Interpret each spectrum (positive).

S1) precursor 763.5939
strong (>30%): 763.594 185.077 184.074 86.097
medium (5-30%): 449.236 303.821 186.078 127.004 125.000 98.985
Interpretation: Low-mass fragments fit 86.097 C5H12N+. Retention 13.9 min.

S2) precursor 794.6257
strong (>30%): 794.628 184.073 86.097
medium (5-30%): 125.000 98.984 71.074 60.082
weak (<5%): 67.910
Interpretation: Low-mass fragments fit 86.097 C5H12N+, 60.082 C3H10N+. Retention 14.0 min.

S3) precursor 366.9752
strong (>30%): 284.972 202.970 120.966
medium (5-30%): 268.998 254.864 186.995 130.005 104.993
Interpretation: Likely inorganic or metal-containing ion. (p = 0.80). Retention 1.3 min.

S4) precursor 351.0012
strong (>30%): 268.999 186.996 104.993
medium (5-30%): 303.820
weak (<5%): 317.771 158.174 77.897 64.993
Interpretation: Reads as salt cluster ion (C8H12O8Na5+). (p = 0.88). Retention 1.3 min.

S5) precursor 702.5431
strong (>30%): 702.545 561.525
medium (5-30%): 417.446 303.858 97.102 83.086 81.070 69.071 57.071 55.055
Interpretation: Ion formula C39H77NO7P+; adduct and structure open. Retention 13.9 min.

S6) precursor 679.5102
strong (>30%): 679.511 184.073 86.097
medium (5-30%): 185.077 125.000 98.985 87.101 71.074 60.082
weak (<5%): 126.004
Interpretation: Lipid PC 28:0 (C36H72NO8P, [M+H]+); chains and positions are not fixed. The selected precursor is its M+1 isotope peak. (p = 0.93). Retention 8.8 min.

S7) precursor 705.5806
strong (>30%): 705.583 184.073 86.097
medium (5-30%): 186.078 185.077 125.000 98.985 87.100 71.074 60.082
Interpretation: Low-mass fragments fit 86.097 C5H12N+, 60.082 C3H10N+. Retention 11.4 min.

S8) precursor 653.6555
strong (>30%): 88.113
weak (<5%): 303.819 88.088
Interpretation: Candidate ion formulas, none certain: C41H85N2O3+ 0.73. Top candidate: [M+H]+ of C41H84N2O3. Low-mass fragments fit 88.113 C5H14N+. Retention 15.6 min.

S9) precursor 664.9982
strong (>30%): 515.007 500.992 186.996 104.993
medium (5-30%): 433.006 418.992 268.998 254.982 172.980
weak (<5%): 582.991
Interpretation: Candidate ion formulas, none certain: C20H19N4O16P2S+ 0.13. Retention 1.3 min.

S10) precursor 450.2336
strong (>30%): 433.208 155.070 [C8H11O3+]
medium (5-30%): 450.234 [C20H36NO10+ precursor] 217.107 [C10H17O5+] 173.082 [C8H13O4+] 113.060 [C6H9O2+] 111.044 [C6H7O2+] 83.050 [C5H7O+] 55.055 [C4H7+]
weak (<5%): 389.183 [C18H29O9+ (loss of C2H7NO)]
Interpretation: Ion formula C20H36NO10+; adduct and structure open. Likely class: Carboxylic acids and derivatives. (p = 0.99). Retention 17.0 min.

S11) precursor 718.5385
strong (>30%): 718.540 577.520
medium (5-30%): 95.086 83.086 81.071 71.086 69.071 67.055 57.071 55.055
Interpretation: Ion formula C39H77NO8P+; adduct and structure open. Retention 14.1 min.

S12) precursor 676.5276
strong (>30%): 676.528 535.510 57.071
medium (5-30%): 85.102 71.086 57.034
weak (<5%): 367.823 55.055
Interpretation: Best ion formula, uncertain: C37H75NO7P+. Retention 13.8 min.

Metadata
Species: Mus musculus
Mass spectrometer: Thermo Q Exactive HF hybrid Orbitrap
Preparation in this study: Lipid extraction (Vorkas method), resolubilised in isopropanol:acetonitrile:water; UPLC on CSH-C18, polarity-switching data-dependent MS/MS on Q Exactive HF, LipidBlast identification.
Sample metadata: material: Cultured cells; treatment: vehicle; chromatography: HILIC; WatersTM CSH-C18 (2.1 x100 mm, 1.7 μm); vehicle: Vehicle
Data set: Targeting Pancreatic Cancer Metabolic Dependencies through Glutamine Antagonism (Lipidomics mus musculus)
Accession: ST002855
